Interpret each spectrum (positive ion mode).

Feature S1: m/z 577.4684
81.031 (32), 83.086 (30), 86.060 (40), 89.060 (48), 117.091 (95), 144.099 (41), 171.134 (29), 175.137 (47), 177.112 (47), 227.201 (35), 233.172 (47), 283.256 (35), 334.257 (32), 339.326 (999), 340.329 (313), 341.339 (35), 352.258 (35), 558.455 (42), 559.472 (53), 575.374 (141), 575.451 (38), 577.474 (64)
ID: Likely formula C32H64O8 ([M+H]+, ion C32H65O8+). Estimated probability 0.86. Eluted at 520 s.
Possible structures for C32H64O8 [M+H]+ (probability): CCCCCCCCCCCCCCCCCC(=O)OCCCCOCCOCCOCCOCCOCCO (11%); CCCCCCCCCCCCCCCCCCCC(=O)OCCOCCOCCOCCOCCOCCO (in silico) (10%); something else (79%)
Peak assignments: 117.091 C6H13O2+; 233.172 C12H25O4+; 339.326 C22H43O2+

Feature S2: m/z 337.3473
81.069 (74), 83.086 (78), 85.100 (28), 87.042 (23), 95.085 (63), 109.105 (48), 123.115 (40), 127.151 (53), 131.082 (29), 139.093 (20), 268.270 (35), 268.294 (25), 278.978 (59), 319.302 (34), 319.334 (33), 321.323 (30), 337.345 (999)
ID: Best ion formula, uncertain: C23H45O+. This scan alone may not settle the call. Eluted at 520 s.

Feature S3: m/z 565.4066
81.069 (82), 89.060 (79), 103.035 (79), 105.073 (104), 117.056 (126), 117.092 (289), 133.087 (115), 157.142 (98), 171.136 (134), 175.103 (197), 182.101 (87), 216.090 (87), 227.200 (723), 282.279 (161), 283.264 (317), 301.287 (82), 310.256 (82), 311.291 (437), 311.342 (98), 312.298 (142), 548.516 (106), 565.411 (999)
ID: Low-mass fragments fit 117.092 C6H13O2+, 89.060 C4H9O2+, 81.069 C6H9+. Eluted at 514 s.

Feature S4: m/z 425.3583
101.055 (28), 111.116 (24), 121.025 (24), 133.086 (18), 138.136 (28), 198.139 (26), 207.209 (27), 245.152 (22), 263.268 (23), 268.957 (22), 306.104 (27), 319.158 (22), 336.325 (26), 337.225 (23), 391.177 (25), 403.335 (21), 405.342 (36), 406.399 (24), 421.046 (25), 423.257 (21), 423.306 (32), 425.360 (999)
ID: Best ion formula, uncertain: C24H50NaO4+. Another ion of the same compound would help confirm this. Eluted at 515 s.

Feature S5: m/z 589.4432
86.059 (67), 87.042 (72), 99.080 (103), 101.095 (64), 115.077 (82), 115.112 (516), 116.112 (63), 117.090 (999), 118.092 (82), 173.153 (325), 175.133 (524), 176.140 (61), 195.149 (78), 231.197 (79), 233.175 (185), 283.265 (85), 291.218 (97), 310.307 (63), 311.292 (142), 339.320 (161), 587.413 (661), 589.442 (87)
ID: Best ion formula, uncertain: C36H61O6+. This scan alone may not settle the call. Estimated probability 0.77. Eluted at 519 s.
Peak assignments: 99.080 C6H11O+; 101.095 C6H13O+; 117.090 C6H13O2+; 173.153 C10H21O2+; 175.133 C9H19O3+; 233.175 C12H25O4+; 311.292 C20H39O2+; 589.442 precursor

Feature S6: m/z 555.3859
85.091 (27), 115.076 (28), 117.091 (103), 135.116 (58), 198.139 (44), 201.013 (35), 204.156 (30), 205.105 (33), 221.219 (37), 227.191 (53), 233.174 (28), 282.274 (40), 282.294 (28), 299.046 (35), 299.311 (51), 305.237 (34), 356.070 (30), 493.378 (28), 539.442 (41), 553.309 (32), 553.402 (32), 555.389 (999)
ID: Low-mass fragments fit 135.116 C10H15+, 117.091 C6H13O2+. Eluted at 513 s.

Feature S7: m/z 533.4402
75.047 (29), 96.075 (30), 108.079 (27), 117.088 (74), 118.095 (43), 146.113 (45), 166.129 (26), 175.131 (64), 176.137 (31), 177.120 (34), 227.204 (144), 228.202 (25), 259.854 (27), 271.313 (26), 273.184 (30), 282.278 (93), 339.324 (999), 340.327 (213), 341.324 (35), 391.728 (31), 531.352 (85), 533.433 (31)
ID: Likely formula C30H60O7 ([M+H]+, ion C30H61O7+). This scan alone may not settle the call. Estimated probability 0.91. Eluted at 521 s.
Possible structures for C30H60O7 [M+H]+ (probability): CCCCCCCCCCCCCCCCCCCC(=O)OCCOCCOCCOCCOCCO (in silico) (18%); something else (82%)
Peak assignments: 175.131 C9H19O3+; 339.324 C22H43O2+; 533.433 precursor

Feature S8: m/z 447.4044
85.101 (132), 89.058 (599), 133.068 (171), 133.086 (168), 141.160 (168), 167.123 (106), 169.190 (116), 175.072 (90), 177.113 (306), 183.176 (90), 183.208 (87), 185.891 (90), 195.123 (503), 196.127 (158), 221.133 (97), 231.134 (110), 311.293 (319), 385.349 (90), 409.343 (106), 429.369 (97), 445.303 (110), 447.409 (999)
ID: Low-mass fragments fit 85.101 C6H13+. Eluted at 513 s.

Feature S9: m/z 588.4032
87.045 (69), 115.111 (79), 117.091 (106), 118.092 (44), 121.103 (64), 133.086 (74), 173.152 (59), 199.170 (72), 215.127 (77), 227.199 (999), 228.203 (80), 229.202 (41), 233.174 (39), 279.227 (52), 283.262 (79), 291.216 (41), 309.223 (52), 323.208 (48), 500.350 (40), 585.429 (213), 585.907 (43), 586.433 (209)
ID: Low-mass fragments fit 117.091 C6H13O2+, 87.045 C4H7O2+. Eluted at 514 s.

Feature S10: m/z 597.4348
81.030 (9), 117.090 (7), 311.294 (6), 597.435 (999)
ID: Best ion formula, uncertain: C32H62NaO8+. Another ion of the same compound would help confirm this. Estimated probability 0.77. Eluted at 522 s.
Peak assignments: 81.030 C3H6NaO+; 117.090 C6H13O2+; 311.294 C20H39O2+; 597.435 precursor

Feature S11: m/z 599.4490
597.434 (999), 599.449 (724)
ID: Best ion formula, uncertain: C32H64NaO8+. Another ion of the same compound would help confirm this. Eluted at 521 s.

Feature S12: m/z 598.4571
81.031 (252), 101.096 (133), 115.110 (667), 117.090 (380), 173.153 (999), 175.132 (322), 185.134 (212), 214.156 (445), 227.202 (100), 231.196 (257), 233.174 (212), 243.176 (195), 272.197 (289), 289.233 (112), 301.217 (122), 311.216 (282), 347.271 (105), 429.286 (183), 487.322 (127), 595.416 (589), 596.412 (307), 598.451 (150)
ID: Low-mass fragments fit 173.153 C10H21O2+, 101.096 C6H13O+. Eluted at 518 s.

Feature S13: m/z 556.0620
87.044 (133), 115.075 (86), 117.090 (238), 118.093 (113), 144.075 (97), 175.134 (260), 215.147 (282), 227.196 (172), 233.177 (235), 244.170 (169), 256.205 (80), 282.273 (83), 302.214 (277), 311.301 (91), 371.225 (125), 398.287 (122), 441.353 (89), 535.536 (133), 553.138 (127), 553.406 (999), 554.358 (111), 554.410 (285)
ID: Low-mass fragments fit 87.044 C4H7O2+. Eluted at 525 s.

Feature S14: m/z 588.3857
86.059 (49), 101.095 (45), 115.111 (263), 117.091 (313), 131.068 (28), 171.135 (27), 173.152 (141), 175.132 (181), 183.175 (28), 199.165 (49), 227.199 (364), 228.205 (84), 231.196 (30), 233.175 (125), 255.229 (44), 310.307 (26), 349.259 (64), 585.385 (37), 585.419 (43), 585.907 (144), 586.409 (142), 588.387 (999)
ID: Low-mass fragments fit 117.091 C6H13O2+, 86.059 C4H8NO+. Eluted at 516 s.

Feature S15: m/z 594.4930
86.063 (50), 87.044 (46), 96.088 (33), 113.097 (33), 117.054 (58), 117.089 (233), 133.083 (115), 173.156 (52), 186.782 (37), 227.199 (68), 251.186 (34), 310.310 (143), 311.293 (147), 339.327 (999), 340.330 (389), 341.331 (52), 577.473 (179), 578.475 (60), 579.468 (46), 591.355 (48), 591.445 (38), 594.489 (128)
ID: Likely formula C32H64O8 ([M+NH4]+, ion C32H68NO8+). Some main peaks are unassigned, so the spectrum may be mixed. Eluted at 520 s.

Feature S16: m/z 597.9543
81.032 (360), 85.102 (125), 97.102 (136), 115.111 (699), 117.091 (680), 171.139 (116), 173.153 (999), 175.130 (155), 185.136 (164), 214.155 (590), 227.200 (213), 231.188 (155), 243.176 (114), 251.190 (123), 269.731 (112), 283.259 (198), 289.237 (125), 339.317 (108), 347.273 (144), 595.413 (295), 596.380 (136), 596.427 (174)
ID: Low-mass fragments fit 117.091 C6H13O2+, 85.102 C6H13+. Eluted at 517 s.

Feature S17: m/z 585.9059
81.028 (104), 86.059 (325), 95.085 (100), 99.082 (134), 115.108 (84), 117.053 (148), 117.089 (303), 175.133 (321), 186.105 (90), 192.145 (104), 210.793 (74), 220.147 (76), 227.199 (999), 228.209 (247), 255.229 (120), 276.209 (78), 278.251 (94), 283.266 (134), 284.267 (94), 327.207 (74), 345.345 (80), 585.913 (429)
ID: Low-mass fragments fit 117.053 C5H9O3+, 95.085 C7H11+, 86.059 C4H8NO+. Eluted at 515 s.

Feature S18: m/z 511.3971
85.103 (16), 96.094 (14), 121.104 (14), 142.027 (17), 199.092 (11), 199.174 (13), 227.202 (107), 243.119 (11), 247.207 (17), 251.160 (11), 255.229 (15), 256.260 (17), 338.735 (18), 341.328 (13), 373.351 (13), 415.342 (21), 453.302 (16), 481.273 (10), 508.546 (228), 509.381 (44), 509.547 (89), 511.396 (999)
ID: Best ion formula, uncertain: C28H56NaO6+. This scan alone may not settle the call. Eluted at 522 s.

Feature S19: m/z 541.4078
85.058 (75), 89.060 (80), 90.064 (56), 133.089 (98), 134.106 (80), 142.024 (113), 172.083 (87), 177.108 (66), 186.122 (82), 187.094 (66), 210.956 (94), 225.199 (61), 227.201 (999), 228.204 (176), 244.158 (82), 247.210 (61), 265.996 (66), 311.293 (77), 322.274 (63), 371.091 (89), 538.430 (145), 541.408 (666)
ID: Best ion formula, uncertain: C29H58NaO7+. Another ion of the same compound would help confirm this. Estimated probability 0.64. Eluted at 517 s.
Peak assignments: 187.094 C7H16NaO4+; 227.201 C14H27O2+; 311.293 C20H39O2+; 541.408 precursor

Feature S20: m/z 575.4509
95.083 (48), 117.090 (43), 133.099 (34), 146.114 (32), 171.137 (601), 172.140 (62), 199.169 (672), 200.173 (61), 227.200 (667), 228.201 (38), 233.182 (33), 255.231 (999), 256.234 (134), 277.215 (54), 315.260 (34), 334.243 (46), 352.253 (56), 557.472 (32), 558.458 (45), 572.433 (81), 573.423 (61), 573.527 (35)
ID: Best ion formula, uncertain: C32H63O8+. Estimated probability 0.64. Eluted at 524 s.
Possible structures for C32H62O8 [M+H]+ (probability): CCCCCCCCCCCCCC(=O)OCCOCCOCCOCCOCCOC(=O)CCCCCCC (in silico) (16%); something else (84%)
Peak assignments: 117.090 C6H13O2+; 171.137 C10H19O2+; 199.169 C12H23O2+; 227.200 C14H27O2+; 255.231 C16H31O2+; 277.215 C18H29O2+

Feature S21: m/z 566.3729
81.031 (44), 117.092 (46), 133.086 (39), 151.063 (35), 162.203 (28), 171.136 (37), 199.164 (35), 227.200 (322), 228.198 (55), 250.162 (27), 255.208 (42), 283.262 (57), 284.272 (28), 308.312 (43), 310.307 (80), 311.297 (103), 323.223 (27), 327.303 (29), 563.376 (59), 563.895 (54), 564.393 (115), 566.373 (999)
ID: Not annotated. Eluted at 519 s.

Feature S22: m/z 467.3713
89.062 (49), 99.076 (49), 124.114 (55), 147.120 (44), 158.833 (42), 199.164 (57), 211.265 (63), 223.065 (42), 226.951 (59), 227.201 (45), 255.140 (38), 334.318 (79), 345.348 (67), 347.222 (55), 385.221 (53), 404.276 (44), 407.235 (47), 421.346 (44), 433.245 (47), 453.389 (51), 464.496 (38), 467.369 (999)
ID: Best ion formula, uncertain: C26H52NaO5+. Another ion of the same compound would help confirm this. Eluted at 524 s.

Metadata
Organism: Homo sapiens
Mass spectrometer: maXis
Study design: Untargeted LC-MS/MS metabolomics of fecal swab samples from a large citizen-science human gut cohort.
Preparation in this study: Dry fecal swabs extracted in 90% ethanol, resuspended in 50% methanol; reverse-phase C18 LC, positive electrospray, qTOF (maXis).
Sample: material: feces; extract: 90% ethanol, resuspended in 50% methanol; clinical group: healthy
Dataset: AmericanGut3K dataset
